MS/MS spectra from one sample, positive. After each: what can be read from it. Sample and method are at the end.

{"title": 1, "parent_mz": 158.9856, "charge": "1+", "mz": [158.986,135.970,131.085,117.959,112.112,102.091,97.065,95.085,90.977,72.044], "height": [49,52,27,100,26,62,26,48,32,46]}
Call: Unknown. RT 453 s.

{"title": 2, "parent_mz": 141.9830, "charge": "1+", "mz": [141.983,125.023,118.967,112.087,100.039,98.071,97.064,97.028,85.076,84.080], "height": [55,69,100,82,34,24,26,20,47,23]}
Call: Not annotated. RT 454 s.

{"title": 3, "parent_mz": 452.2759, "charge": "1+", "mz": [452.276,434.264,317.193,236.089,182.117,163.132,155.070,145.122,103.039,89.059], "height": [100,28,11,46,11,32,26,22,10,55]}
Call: Fragments: 236.089 C10H15NNaO4+, 163.132 C8H19O3+, 155.070 C8H11O3+. Tentatively Antibiotic PF 1052, CCC(C)C1C(=O)C(=C(O)C2C3C(C)CC(C)CC3C=CC2C2(C)OC2C)C(=O)N1C or a related isomer (C26H39NO4, [M+Na]+). Estimated probability 0.55. RT 455 s.
Ranked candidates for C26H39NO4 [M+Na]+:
- Antibiotic PF 1052, CCC(C)C1C(=O)C(=C(O)C2C3C(C)CC(C)CC3C=CC2C2(C)OC2C)C(=O)N1C: 0.55
- CC1=CC2CC(C)CC(C)C2C(C(=O)C2=C(O)C(C(C)C)N(C)C2=O)C1C1(C)OC1C: 0.06
- C=C(C(C)O)C1C=CC2CC(C)CC(C)C2C1C(O)=C1C(=O)C(C(C)CC)N(C)C1=O: 0.04
- other: 0.35

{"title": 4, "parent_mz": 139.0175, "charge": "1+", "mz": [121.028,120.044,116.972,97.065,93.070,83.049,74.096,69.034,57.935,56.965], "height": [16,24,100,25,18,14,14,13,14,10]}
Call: No confident match or formula. RT 456 s.

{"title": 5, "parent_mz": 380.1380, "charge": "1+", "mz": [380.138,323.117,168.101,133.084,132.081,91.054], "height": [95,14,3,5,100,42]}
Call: Peaks explained: 323.117 C22H15N2O+, 132.081 C9H10N+, 91.054 C7H7+. [M+H]+ of C24H17N3O2, probably Benzomalvin B, CN1C(=O)c2ccccc2-n2c(nc3ccccc3c2=O)C1=Cc1ccccc1. Likely class: Pyrimidodiazepines. Estimated probability 0.73. RT 458 s.
Ranked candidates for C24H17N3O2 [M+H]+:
- Benzomalvin B, CN1C(=O)c2ccccc2-n2c(nc3ccccc3c2=O)C1=Cc1ccccc1: 0.73
- other: 0.27

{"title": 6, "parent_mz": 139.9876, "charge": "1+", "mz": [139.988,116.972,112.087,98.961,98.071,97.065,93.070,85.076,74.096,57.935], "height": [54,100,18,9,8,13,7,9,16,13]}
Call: Unassigned. RT 459 s.

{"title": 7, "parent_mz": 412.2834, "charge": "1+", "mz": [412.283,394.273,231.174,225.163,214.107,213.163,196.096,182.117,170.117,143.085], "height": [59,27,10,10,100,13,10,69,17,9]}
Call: Assigned ions: 394.273 C26H36NO2+, 225.163 C17H21+, 213.163 C16H21+, 196.096 C10H14NO3+, 182.117 C10H16NO2+, 170.117 C9H16NO2+. Composition C26H38NO3+; not identified further. Likely class: Prenol lipids. Estimated probability 0.99. RT 460 s.

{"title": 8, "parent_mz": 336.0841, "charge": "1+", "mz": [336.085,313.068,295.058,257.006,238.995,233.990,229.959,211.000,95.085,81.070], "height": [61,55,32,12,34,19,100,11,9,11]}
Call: Low-mass fragments fit 95.085 C7H11+, 81.070 C6H9+. RT 460 s.

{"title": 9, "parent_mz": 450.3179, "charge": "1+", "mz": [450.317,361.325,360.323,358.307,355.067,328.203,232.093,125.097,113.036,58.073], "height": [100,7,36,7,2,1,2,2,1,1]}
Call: Main product ions: 360.323 C22H43NNaO+, 358.307 C22H41NNaO+, 125.097 C8H13O+. Tentative composition C24H45NNaO5+. Estimated probability 0.66. RT 461 s.

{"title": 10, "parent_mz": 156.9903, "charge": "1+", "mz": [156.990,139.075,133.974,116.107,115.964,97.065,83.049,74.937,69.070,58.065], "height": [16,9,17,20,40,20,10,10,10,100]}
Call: Not annotated. RT 463 s.

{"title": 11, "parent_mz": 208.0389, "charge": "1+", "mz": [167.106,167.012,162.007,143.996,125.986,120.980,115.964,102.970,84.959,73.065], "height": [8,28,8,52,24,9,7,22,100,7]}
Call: Probably not a sample metabolite as such: calcium adduct ion, CaC7H10N3O2+. A better scan would help confirm this. Estimated probability 0.79. RT 464 s.

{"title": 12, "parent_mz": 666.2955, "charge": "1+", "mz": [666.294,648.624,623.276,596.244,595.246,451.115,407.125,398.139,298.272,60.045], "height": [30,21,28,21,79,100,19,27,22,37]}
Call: Low-mass fragments fit 60.045 C2H6NO+. RT 466 s.

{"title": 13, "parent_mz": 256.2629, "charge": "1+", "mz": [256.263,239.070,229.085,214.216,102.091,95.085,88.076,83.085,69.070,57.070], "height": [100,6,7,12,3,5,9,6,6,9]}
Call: Peaks explained: 214.216 C13H28NO+, 88.076 C4H10NO+, 57.070 C4H9+. C16H34NO+; most likely C16H33NO as [M+H]+. No structure assigned. Estimated probability 0.86. RT 467 s.
Ranked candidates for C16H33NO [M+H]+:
- Palmitamide, CCCCCCCCCCCCCCCC(N)=O: 0.26
- other: 0.74

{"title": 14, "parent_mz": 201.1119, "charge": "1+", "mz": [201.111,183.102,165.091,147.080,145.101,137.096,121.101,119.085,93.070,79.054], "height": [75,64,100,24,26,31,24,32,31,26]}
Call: Assigned ions: 183.102 C10H15O3+, 165.091 C10H13O2+, 119.085 C9H11+, 93.070 C7H9+. C10H17O4+; most likely C10H16O4 as [M+H]+. No structure assigned. Estimated probability 0.89. RT 471 s.

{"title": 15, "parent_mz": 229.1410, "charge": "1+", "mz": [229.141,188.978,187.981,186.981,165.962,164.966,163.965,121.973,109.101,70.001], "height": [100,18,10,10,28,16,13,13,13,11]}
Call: Not annotated. RT 472 s.

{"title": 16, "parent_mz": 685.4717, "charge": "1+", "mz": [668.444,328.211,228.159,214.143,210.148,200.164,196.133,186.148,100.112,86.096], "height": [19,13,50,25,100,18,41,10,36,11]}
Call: Peaks explained: 228.159 C12H22NO3+, 210.148 C12H20NO2+, 196.133 C11H18NO2+. C35H65N4O9+; most likely C35H61N3O9 as [M+NH4]+. No structure assigned. Likely class: Peptidomimetics. Estimated probability 1.00. RT 473 s.
Ranked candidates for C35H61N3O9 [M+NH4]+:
- Enniatin A1, CCC(C)C1C(=O)OC(C(C)C)C(=O)N(C)C(C(C)CC)C(=O)OC(C(C)C)C(=O)N(C)C(C(C)C)C(=O)OC(C(C)C)C(=O)N1C: 0.10
- CCC(C)C1C(=O)OC(C(C)C)C(=O)N(C)C(CC(C)C)C(=O)OC(C(C)C)C(=O)N(C)C(C(C)C)C(=O)OC(C(C)C)C(=O)N1C: 0.03
- other: 0.87

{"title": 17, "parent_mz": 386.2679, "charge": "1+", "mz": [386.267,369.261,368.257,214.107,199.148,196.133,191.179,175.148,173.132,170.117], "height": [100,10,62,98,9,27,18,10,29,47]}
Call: C24H36NO3+; most likely C24H35NO3 as [M+H]+. No structure assigned. Estimated probability 0.92. RT 473 s.

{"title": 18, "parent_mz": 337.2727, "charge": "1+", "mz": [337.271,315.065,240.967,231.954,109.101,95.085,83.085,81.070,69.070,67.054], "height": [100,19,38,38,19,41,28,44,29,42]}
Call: Assigned ions: 95.085 C7H11+, 81.070 C6H9+, 67.054 C5H7+. Probably MG 18:2, C21H38O4, as [M+H-H2O]+. Estimated probability 0.72. RT 476 s.

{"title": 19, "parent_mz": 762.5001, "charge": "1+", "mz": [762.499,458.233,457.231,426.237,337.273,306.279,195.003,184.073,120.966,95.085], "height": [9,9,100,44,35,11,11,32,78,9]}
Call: Fragment formulas: 457.231 C21H39NaO7P+, 426.237 C20H38NNaO5P+, 337.273 C21H37O3+, 306.279 C20H36NO+, 195.003 C3H9NaO6P+, 95.085 C7H11+. [M+Na]+ of C41H74NO8P; probably LNAPE 18:2/N-18:2, CCCCCC=CCC=CCCCCCCCC(=O)NCCOP(=O)(O)OCC(O)COC(=O)CCCCCCCC=CCC=CCCCCC or a near isomer. Estimated probability 0.71. RT 476 s.
Ranked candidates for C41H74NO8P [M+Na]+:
- LNAPE 18:2/N-18:2, CCCCCC=CCC=CCCCCCCCC(=O)NCCOP(=O)(O)OCC(O)COC(=O)CCCCCCCC=CCC=CCCCCC: 0.44
- other: 0.56

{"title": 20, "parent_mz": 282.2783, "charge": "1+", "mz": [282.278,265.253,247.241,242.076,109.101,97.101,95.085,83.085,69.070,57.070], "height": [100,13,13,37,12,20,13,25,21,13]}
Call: Main product ions: 265.253 C18H33O+, 247.241 C18H31+, 97.101 C7H13+, 83.085 C6H11+, 69.070 C5H9+, 57.070 C4H9+. Composition C18H36NO+; not identified further. Likely class: Fatty Acyls. Estimated probability 0.99. RT 477 s.

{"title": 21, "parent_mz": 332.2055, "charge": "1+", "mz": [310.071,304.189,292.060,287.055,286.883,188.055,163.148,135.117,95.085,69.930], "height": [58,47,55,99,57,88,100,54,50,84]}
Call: Tentative composition C16H30NO6+. This spectrum alone may not be enough to confirm it. RT 477 s.

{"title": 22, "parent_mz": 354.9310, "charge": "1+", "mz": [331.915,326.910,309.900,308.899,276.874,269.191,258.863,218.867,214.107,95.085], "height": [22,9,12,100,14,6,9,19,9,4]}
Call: Reads as inorganic or metal-containing ion. Estimated probability 0.80. RT 479 s.

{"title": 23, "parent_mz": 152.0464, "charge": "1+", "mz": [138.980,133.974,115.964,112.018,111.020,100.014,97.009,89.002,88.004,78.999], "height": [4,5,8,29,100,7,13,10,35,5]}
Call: Tentative composition C6H11KNO+. This ion alone may not settle the call. Estimated probability 0.68. RT 481 s.

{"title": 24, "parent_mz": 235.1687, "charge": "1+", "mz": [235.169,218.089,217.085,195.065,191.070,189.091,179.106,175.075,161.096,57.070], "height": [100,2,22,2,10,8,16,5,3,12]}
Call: Main product ions: 179.106 C11H15O2+, 161.096 C11H13O+, 57.070 C4H9+. C15H23O2+; most likely C15H22O2 as [M+H]+. No structure assigned. RT 482 s.

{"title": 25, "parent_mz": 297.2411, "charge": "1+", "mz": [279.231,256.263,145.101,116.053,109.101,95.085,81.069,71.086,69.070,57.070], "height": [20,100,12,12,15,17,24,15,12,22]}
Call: Assigned ions: 81.069 C6H9+, 57.070 C4H9+. Composition C18H33O3+; not identified further. Possibly formed in the source. Estimated probability 1.00. RT 484 s.

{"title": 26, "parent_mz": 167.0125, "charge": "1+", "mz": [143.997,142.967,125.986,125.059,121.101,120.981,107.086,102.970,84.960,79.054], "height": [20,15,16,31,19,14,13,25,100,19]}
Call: Reads as inorganic or metal-containing ion. A better scan would help confirm this. Estimated probability 0.78. RT 486 s.

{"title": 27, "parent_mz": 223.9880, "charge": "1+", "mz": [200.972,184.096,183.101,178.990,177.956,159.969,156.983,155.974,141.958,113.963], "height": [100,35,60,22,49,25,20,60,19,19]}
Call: Reads as inorganic or metal-containing ion. Estimated probability 0.80. RT 488 s.

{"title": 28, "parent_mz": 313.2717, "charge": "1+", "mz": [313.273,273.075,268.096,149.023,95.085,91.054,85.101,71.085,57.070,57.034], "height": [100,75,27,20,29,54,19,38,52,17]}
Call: Main product ions: 91.054 C7H7+, 71.085 C5H11+, 57.070 C4H9+. Composition C19H37O3+; not identified further. Estimated probability 1.00. RT 489 s.

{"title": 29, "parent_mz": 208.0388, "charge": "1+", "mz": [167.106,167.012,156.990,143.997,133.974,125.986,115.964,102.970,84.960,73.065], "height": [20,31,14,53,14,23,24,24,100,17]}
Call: Low-mass fragments fit 73.065 C4H9O+. RT 490 s.

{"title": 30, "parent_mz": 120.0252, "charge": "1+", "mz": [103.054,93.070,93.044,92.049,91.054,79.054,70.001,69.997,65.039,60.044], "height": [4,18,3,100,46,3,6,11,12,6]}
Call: Unassigned. RT 493 s.

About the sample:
Instrument: Q Exactive
Run type: blank
Method: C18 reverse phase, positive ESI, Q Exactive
Title: Chemical and Genetic Fungal Diversity
